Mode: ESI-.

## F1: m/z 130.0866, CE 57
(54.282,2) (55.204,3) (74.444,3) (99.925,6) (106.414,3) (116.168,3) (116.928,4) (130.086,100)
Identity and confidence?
Ion formula probably C6H12NO2-. This scan alone may not settle the call. RT 0.3 min.

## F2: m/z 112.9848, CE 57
(68.995,100)(CF3- (CO2 lost)) (89.580,1) (108.340,1) (112.985,5)(precursor)
What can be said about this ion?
[M-H]- of C2HF3O2, probably Trifluoroacetic acid, O=C(O)C(F)(F)F. Class: Carboxylic acids and derivatives. This scan alone may not settle the call. (p = 0.78). RT 0.3 min.
Ranked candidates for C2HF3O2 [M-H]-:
- Trifluoroacetic acid, O=C(O)C(F)(F)F (0.78)
- not listed (0.22)

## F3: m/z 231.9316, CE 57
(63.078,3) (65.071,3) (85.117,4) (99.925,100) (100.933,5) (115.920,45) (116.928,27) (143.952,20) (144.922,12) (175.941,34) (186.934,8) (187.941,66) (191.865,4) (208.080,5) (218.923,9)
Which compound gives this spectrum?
Reads as inorganic or metal-containing ion. (p = 0.80). RT 0.3 min.

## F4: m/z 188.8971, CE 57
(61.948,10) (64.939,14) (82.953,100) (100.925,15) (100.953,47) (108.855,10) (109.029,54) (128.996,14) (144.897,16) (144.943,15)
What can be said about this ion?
Reads as inorganic or metal-containing ion. (p = 0.80) The spectrum may be mixed. RT 0.3 min.

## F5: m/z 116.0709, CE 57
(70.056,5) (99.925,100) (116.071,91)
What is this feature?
Composition C5H10NO2-; not identified further. This scan alone may not settle the call. RT 0.4 min.

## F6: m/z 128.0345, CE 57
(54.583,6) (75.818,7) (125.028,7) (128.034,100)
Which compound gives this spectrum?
Composition C5H6NO3-; not identified further. This scan alone may not settle the call. RT 0.4 min.

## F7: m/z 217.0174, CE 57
(79.956,30) (122.036,25) (137.060,100)(C8H9O2- (SO3 lost)) (217.017,82)(precursor)
What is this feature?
Likely formula C8H10O5S ([M-H]-, ion C8H9O5S-). Class: Organic sulfuric acids and derivatives. (p = 0.87). RT 0.4 min.
Ranked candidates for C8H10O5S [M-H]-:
- 2-methoxy-4-methylphenol sulfate, COc1cc(C)ccc1OS(=O)(=O)O (0.39)
- not listed (0.61)

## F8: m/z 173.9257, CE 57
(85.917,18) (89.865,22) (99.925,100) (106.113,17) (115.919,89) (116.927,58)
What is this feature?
Reads as metal adduct ion. (p = 0.86). RT 0.4 min.

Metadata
Instrument: Thermo Q Exactive HF hybrid Orbitrap
Study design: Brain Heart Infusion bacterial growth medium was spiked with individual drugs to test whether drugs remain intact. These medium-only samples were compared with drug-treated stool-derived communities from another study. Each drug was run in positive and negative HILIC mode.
Run type: medium control
Medium: Brain Heart Infusion
Material: bacterial growth medium
Dose: 20 µM
Treatment: Pinacidilmonohydrate
Study: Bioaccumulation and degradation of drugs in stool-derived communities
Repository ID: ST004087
